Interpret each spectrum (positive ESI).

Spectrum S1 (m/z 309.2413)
57.070:0.17(C4H9+) 67.054:0.35(C5H7+) 69.070:0.34(C5H9+) 71.086:0.38(C5H11+) 79.054:0.26(C6H7+) 81.070:0.51(C6H9+) 83.086:0.21(C6H11+) 91.055:0.17(C7H7+) 93.070:0.43(C7H9+) 95.049:0.20(C6H7O+) 95.085:0.42(C7H11+) 97.101:0.21(C7H13+) 99.080:0.29(C6H11O+) 105.070:0.21(C8H9+) 107.085:0.38(C8H11+) 109.101:0.31(C8H13+) 119.086:0.16(C9H11+) 121.101:0.25(C9H13+) 125.096:0.20(C8H13O+) 133.101:0.22(C10H13+) 135.117:0.27(C10H15+) 147.117:0.22(C11H15+) 149.132:0.19(C11H17+) 151.112:0.49(C10H15O+) 161.132:0.22(C12H17+) 179.143:0.40(C12H19O+) 277.215:1.00(C18H29O2+ loss of CH4O) 278.219:0.24
Result: Likely the lipid FA 18:3;O methyl ester (C19H32O3, [M+H]+). Observed at 5.6 min.

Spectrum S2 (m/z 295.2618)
55.055:0.35(C4H7+) 57.070:0.42(C4H9+) 67.054:0.35(C5H7+) 69.070:1.00(C5H9+) 71.086:0.30(C5H11+) 81.070:0.75(C6H9+) 83.086:0.92(C6H11+) 93.070:0.28(C7H9+) 95.085:0.79(C7H11+) 97.101:0.87(C7H13+) 105.070:0.19(C8H9+) 107.086:0.27(C8H11+) 109.101:0.54(C8H13+) 111.117:0.40(C8H15+) 119.086:0.27(C9H11+) 121.101:0.36(C9H13+) 123.117:0.32(C9H15+) 133.101:0.38(C10H13+) 135.117:0.33(C10H15+) 147.117:0.32(C11H15+) 149.132:0.32(C11H17+) 161.132:0.27(C12H17+) 163.148:0.24(C12H19+) 175.148:0.24 245.226:0.74(C18H29+ loss of CH6O2) 246.229:0.18 263.236:0.58(C18H31O+ loss of CH4O) 264.240:0.17
Result: Tentatively the lipid FA 18:1;O methyl ester (C19H36O3, [M+H-H2O]+). Observed at 5.6 min.

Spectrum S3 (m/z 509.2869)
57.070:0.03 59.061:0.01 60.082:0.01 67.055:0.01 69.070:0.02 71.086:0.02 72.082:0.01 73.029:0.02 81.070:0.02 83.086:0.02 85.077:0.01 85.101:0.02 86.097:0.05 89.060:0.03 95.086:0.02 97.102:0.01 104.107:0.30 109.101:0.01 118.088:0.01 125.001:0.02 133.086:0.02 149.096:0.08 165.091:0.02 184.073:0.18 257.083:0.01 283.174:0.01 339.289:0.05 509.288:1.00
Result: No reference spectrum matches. No formula scored well. Low-mass fragments fit 104.107 C5H14NO+, 95.086 C7H11+, 89.060 C4H9O2+, 86.097 C5H12N+, 85.101 C6H13+, 83.086 C6H11+, 81.070 C6H9+, 73.029 C3H5O2+, 71.086 C5H11+, 69.070 C5H9+, 57.070 C4H9+. Commonly read as 104.107 (choline), though other structures fit. Observed at 5.7 min.

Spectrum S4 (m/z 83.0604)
56.050:1.00(C3H6N+ loss of HCN) 57.053:0.04 83.060:0.40(precursor)
Result: Likely formula C4H6N2 ([M+H]+, ion C4H7N2+). Observed at 5.7 min.
Structure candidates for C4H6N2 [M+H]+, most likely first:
  Fomepizole, Cc1cn[nH]c1 39%
  4-methylimidazole, Cc1cnc[nH]1 9%
  something else 52%

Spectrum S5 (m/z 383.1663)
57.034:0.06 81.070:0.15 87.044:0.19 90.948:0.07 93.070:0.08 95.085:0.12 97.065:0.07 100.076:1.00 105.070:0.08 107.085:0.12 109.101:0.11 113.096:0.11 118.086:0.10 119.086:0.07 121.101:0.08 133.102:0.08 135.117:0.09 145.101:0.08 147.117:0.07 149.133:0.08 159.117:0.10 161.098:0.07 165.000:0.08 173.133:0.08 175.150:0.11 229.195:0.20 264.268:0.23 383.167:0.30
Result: Likely iron adduct ion: FeC14H35N2O4S+. A better scan would help confirm this. Observed at 5.7 min.

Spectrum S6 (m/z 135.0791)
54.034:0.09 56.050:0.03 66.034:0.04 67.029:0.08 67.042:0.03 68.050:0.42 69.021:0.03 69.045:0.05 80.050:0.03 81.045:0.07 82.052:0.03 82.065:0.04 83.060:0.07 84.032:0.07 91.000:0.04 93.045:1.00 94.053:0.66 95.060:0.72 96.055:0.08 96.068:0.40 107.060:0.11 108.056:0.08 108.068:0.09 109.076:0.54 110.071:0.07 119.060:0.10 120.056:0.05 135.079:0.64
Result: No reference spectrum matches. No formula scored well. Low-mass fragments fit 119.060 C7H7N2+, 107.060 C6H7N2+, 95.060 C5H7N2+, 93.045 C5H5N2+, 81.045 C4H5N2+, 68.050 C4H6N+, 67.029 C3H3N2+. Observed at 5.7 min.

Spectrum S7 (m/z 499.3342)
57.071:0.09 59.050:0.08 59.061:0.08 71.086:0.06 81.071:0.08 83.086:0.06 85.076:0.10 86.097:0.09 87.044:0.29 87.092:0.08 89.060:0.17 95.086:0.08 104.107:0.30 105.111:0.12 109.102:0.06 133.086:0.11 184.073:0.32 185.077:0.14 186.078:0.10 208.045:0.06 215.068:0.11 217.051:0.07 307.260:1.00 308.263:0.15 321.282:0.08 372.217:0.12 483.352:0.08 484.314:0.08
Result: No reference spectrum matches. No formula scored well. Low-mass fragments fit 109.102 C8H13+, 104.107 C5H14NO+, 95.086 C7H11+, 89.060 C4H9O2+, 87.092 C4H11N2+, 87.044 C4H7O2+, 86.097 C5H12N+, 85.076 C4H9N2+, 83.086 C6H11+, 81.071 C6H9+, 71.086 C5H11+, 59.061 C2H7N2+, 59.050 C3H7O+, 57.071 C4H9+. Commonly read as 104.107 (choline), 89.060 (polyethylene glycol unit), though other structures fit. Observed at 5.7 min.

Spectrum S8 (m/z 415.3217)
59.061:0.09 69.070:0.09(C5H9+) 81.070:0.18(C6H9+) 83.049:0.09(C5H7O+) 86.097:0.07 93.070:0.07(C7H9+) 95.085:0.22(C7H11+) 97.065:1.00(C6H9O+) 97.101:0.08(C7H13+) 107.086:0.12(C8H11+) 109.065:0.96(C7H9O+) 109.101:0.16(C8H13+) 110.070:0.07 119.086:0.34(C9H11+) 121.101:0.10(C9H13+) 123.082:0.09 123.117:0.07(C9H15+) 132.104:0.07 133.103:0.09 135.117:0.08(C10H15+) 149.132:0.07(C11H17+) 159.117:0.07(C12H15+) 165.091:0.20(C10H13O2+) 369.314:0.14(C26H41O+ loss of CH2O2) 379.307:0.06 397.310:0.21(C27H41O2+ loss of H2O) 398.314:0.07 415.322:0.49(precursor)
Result: [M+H]+ of C27H42O3; a weak lead is Delta4-dafachronate, CC(CCCC(C)C1CCC2C3CCC4=CC(=O)CCC4(C)C3CCC12C)C(=O)O or something close to it. Likely class: Steroids and steroid derivatives. Observed at 5.7 min.
Structure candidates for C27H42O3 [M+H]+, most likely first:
  Delta4-dafachronate, CC(CCCC(C)C1CCC2C3CCC4=CC(=O)CCC4(C)C3CCC12C)C(=O)O 35%
  CC(C)CCCC(C(=O)O)C1CCC2C3CCC4=CC(=O)CCC4(C)C3CCC12C (in silico) 5%
  something else 60%

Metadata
Source: Mus musculus
Instrument: Q-Exactive
Preparation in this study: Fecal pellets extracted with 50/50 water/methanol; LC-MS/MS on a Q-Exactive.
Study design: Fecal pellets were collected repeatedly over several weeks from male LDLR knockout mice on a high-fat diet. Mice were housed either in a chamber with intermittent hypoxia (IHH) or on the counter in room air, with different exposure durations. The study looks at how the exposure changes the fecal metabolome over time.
Material: feces
Extract: 50/50 water/methanol
Genotype: LDLR knockout
Cage: 1
Setting: In chamber
Medium: high-fat diet
Dose: 8 weeks
Treatment: intermittent hypoxia (IHH)
Time: collection 11
Latitude and longitude as deposited: 32.84 N, 117.26 W
Dataset: Mouse Fecal Metabolites
Keywords: Mouse, Fecal, Feces
MassIVE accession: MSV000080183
